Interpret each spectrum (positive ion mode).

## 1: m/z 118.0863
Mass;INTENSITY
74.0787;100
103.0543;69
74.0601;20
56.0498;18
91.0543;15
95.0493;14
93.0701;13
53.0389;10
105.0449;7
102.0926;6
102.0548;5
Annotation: Ion formula C5H12NO2+; adduct and structure open. A better scan would help confirm this. Some main peaks are unassigned, so the spectrum may be mixed. The spectrum may be mixed. Elutes at 8.0 min. Energy setting: 57.

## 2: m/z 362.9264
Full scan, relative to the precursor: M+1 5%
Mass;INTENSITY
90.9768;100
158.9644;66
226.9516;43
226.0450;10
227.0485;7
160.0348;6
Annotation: Likely inorganic or metal-containing ion. Estimated probability 0.80. Elutes at 7.7 min. Energy setting: 57.

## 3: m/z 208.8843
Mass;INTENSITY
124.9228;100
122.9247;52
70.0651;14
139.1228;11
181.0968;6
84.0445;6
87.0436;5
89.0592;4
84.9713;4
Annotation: Unknown. Elutes at 6.9 min. Energy setting: 57.

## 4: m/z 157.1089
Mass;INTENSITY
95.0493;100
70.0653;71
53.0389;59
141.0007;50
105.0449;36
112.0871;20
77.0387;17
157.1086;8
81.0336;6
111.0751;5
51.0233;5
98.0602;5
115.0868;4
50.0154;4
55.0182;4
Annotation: Neutral losses: CH3NO to 112.0871. Best ion formula, uncertain: C6H13N4O+. Elutes at 9.5 min. Energy setting: 57.

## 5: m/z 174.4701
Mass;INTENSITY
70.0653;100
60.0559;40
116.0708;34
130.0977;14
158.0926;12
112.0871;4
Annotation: Unknown. The spectrum may be mixed. Elutes at 9.5 min. Energy setting: 57.

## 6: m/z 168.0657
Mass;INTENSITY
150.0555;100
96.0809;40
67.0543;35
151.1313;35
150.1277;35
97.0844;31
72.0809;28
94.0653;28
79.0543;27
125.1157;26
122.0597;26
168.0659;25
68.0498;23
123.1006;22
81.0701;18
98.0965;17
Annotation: Neutral losses: H2O to 150.0555. C8H10NO3+; most likely C8H9NO3 as [M+H]+. No structure assigned. Estimated probability 0.90. The spectrum may be mixed. Elutes at 2.4 min. Energy setting: 57.
Candidates for C8H9NO3 [M+H]+, with the chance of each: Pyridoxal, Cc1ncc(CO)c(C=O)c1O 0.26 | not listed 0.74

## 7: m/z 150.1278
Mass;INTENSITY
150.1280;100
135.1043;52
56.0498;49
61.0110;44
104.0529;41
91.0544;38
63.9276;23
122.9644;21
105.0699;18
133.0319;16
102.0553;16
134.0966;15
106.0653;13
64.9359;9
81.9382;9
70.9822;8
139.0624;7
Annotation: Neutral losses: C2H7N to 105.0699, C3H9N to 91.0544. Ion formula C10H16N+; adduct and structure open. The spectrum may be mixed. Elutes at 3.0 min. Energy setting: 57.

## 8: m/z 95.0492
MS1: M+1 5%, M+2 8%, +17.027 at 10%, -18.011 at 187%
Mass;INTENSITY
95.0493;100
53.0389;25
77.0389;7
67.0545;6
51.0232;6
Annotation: Neutral losses: H2O to 77.0389, CO to 67.0545, C2H2O to 53.0389. Likely Phenol, Oc1ccccc1 (C6H6O, [M+H]+). Estimated probability 0.73. Elutes at 10.2 min. Energy setting: 57.
Candidates for C6H6O [M+H]+, with the chance of each: Phenol, Oc1ccccc1 0.73 | not listed 0.27

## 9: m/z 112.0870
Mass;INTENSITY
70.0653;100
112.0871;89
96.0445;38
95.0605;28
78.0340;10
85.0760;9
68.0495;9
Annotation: Neutral losses: NH3 to 95.0605. C5H10N3+; most likely C5H9N3 as [M+H]+. No structure assigned. Estimated probability 0.73. Elutes at 9.5 min. Energy setting: 57.
Candidates for C5H9N3 [M+H]+, with the chance of each: 2,5-dihydropyrrole-1-carboximidamide, N=C(N)N1CC=CC1 0.29 | 5-imino-3,4-dihydro-2H-pyridin-6-amine, N=C1CCCN=C1N 0.06 | not listed 0.65

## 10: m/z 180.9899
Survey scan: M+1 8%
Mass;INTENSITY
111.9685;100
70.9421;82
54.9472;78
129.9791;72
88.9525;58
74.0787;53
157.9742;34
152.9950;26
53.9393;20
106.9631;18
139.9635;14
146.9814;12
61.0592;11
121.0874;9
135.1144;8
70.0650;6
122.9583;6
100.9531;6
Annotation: Likely inorganic or metal-containing ion. Estimated probability 0.80. Elutes at 5.9 min. Energy setting: 57.

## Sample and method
Organism listed for the study: Eggerthella lenta
Acquired on: Thermo Q Exactive HF hybrid Orbitrap
This injection: material: Bacterial culture supernatant; strain: c; time point: TP4; time: 56; chromatography: HILIC; ACQUITY UPLC BEH Amide (150 x 2.1mm,1.7um); arg group: R
Project: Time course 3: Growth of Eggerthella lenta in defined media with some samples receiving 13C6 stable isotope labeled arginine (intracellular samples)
